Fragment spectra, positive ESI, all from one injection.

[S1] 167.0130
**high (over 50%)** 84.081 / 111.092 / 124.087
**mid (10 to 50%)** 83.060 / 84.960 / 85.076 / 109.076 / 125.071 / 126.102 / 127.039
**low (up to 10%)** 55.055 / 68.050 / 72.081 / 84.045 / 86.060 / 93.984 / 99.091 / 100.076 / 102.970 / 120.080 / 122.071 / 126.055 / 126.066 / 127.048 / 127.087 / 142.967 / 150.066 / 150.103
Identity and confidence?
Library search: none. Formula: undetermined. Eluted at 93 s.

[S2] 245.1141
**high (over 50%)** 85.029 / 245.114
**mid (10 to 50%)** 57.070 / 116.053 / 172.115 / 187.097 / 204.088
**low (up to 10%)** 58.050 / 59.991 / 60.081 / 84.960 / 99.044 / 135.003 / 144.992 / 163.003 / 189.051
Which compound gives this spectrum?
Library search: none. Formula: undetermined. By mass alone: 85.029 C4H5O2+, 60.081 C3H10N+, 57.070 C4H9+. Often a marker: 85.029 (the acylcarnitine marker); isomers are possible. Eluted at 93 s.

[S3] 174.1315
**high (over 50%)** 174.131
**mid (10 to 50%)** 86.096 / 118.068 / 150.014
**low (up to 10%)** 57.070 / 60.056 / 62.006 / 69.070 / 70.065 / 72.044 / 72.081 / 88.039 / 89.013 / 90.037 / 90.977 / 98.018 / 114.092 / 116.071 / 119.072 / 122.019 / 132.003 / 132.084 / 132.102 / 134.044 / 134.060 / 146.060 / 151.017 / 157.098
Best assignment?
Likely formula C9H19NS ([M+H]+, ion C9H20NS+). This scan alone may not settle the call. (p = 0.75). Eluted at 94 s.
Peak assignments: 174.131 precursor; 132.084 C6H14NS+; 118.068 C5H12NS+; 86.096 C5H12N+; 72.081 C4H10N+; 70.065 C4H8N+; 69.070 C5H9+; 62.006 CH4NS+; 57.070 C4H9+

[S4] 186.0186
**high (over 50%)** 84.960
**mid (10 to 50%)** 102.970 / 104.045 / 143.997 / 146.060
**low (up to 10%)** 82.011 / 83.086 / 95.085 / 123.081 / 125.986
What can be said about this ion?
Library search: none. Formula: undetermined. Eluted at 96 s.

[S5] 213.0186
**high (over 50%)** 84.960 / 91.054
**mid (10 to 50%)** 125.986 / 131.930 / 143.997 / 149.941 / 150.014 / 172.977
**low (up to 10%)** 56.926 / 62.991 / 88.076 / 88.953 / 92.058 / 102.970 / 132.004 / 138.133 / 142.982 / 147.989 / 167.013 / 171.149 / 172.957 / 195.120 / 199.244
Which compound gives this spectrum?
Likely inorganic or metal-containing ion. (p = 0.80). Eluted at 99 s.

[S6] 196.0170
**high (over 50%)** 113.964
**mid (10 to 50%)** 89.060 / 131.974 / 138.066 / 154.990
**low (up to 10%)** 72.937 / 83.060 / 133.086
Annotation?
Reads as iron adduct ion (FeC6H10N3O+). (p = 0.50). Eluted at 100 s.

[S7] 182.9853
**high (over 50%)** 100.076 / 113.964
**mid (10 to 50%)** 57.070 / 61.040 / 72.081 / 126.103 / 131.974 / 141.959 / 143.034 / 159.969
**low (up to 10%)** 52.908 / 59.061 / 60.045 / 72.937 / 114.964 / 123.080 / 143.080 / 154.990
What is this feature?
Likely inorganic or metal-containing ion. This scan alone may not settle the call. (p = 0.78). Eluted at 100 s.

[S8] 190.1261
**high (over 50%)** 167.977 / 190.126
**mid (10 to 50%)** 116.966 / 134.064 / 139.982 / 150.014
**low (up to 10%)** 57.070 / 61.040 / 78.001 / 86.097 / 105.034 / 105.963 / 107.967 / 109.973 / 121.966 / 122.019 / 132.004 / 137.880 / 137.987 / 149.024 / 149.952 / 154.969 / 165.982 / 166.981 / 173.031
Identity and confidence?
Tentative composition C9H20NOS+. The call may need more than this one scan. Much of the strong signal is not assigned to this ion. Eluted at 101 s.

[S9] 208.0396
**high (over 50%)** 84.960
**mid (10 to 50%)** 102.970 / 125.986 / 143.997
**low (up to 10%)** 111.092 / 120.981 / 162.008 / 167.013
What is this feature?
Reads as calcium adduct ion (CaC7H10N3O2+). (p = 0.80). Eluted at 102 s.

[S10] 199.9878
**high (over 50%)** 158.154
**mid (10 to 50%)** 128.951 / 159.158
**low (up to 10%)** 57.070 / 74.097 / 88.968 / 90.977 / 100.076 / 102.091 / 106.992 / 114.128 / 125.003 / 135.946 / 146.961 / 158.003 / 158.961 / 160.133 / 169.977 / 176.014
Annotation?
Likely inorganic or metal-containing ion. (p = 0.80). Eluted at 103 s.

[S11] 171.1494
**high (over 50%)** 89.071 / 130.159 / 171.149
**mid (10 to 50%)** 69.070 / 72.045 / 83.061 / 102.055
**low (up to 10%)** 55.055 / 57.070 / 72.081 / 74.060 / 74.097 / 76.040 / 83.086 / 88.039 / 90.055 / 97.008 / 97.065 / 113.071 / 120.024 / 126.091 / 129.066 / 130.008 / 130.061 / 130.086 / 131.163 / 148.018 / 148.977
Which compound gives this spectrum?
Likely formula C9H18N2O ([M+H]+, ion C9H19N2O+). This scan alone may not settle the call. (p = 0.78). Eluted at 103 s.
Peak assignments: 171.149 precursor; 126.091 C7H12NO+; 97.065 C6H9O+; 89.071 C3H9N2O+; 83.086 C6H11+; 83.061 C4H7N2+; 74.097 C4H12N+; 72.045 C3H6NO+; 69.070 C5H9+; 57.070 C4H9+; 55.055 C4H7+

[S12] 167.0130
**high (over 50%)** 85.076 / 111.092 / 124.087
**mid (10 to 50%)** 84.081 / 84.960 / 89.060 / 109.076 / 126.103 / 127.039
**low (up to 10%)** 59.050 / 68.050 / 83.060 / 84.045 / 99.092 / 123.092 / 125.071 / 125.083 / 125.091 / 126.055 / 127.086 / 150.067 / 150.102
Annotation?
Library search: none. Formula: undetermined. By mass alone: 59.050 C3H7O+. Eluted at 105 s.

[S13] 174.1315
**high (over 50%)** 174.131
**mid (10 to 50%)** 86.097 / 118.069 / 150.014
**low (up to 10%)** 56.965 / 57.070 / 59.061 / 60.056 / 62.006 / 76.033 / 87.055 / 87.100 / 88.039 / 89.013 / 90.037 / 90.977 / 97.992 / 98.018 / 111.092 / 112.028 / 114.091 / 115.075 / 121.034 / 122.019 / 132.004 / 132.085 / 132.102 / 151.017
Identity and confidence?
Likely formula C9H19NS ([M+H]+, ion C9H20NS+). This scan alone may not settle the call. (p = 0.76). Eluted at 105 s.
Peak assignments: 174.131 precursor; 132.085 C6H14NS+; 118.069 C5H12NS+; 90.037 C3H8NS+; 86.097 C5H12N+; 62.006 CH4NS+; 57.070 C4H9+

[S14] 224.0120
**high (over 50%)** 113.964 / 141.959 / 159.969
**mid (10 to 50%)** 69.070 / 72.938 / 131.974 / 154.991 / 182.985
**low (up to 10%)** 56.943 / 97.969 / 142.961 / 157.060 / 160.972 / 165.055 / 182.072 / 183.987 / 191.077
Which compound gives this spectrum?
Likely inorganic or metal-containing ion. (p = 0.80). Eluted at 107 s.

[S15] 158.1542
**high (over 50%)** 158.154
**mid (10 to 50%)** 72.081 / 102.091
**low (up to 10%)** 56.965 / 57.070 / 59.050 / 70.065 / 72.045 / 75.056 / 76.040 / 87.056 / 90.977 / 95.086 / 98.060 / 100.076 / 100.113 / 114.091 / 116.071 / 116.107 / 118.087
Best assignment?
Likely formula C9H19NO ([M+H]+, ion C9H20NO+). (p = 0.77). Eluted at 110 s.
Peak assignments: 158.154 precursor; 116.107 C6H14NO+; 102.091 C5H12NO+; 72.081 C4H10N+; 70.065 C4H8N+; 59.050 C3H7O+; 57.070 C4H9+

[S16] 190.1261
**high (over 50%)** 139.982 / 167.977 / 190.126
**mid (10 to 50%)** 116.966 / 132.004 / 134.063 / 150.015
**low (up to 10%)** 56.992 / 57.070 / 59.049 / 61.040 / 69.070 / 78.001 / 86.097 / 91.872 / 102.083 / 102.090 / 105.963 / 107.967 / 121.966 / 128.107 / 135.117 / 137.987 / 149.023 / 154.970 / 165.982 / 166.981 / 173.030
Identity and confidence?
Tentative composition C9H20NOS+. The call may need more than this one scan. Much of the strong signal is not assigned to this ion. Eluted at 112 s.

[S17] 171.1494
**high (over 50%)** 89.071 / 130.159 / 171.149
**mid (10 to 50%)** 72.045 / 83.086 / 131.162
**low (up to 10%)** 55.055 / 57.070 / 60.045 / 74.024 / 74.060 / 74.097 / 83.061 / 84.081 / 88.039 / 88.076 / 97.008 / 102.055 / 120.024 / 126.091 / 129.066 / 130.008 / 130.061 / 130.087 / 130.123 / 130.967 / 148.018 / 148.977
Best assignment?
Tentative composition C9H19N2O+. The call may need more than this one scan. Eluted at 113 s.

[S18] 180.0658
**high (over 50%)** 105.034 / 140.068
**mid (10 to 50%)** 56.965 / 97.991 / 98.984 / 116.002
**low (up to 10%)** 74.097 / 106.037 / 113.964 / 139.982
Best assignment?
The ion is C9H10NO3+. Much of the strong signal is not assigned to this ion. Eluted at 114 s.

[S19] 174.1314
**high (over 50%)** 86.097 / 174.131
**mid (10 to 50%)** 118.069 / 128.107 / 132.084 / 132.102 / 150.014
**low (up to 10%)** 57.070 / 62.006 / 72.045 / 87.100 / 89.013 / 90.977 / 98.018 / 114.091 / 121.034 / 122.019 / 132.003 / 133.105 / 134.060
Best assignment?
Likely formula C9H19NS ([M+H]+, ion C9H20NS+). This scan alone may not settle the call. (p = 0.75). Eluted at 116 s.
Peak assignments: 174.131 precursor; 132.084 C6H14NS+; 118.069 C5H12NS+; 86.097 C5H12N+; 62.006 CH4NS+; 57.070 C4H9+

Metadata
Species: Rattus norvegicus
MS platform: Q Exactive
Preparation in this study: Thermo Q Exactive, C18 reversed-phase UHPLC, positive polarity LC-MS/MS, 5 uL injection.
Method: C18 RP-UHPLC, Q Exactive, positive mode
Material: plasma
MassIVE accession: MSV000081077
